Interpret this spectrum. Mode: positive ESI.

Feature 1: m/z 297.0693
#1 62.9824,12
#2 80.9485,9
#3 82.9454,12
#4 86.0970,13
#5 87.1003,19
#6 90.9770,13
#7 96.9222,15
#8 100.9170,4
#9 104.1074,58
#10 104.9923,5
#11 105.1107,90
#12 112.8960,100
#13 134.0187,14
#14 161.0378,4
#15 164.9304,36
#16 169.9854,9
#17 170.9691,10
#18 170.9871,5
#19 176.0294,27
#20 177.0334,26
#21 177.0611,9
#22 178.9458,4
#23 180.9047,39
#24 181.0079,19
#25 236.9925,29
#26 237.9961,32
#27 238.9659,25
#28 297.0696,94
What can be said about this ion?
Mass differences fit C3H9N to 237.9961. Fragments with one fitting formula: 86.0970 C5H12N+. Eluted at 0.3 min.

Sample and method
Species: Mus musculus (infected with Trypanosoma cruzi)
Acquired on: Q Exactive
Preparation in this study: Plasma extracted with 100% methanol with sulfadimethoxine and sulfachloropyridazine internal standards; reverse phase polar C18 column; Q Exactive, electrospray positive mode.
This injection: health: acute Chagas disease; treatment: untreated; extract: methanol (100%); method: polar C18, positive mode, Q Exactive; latitude and longitude as deposited: 35.19 N, 97.44 W; material: blood plasma
Project: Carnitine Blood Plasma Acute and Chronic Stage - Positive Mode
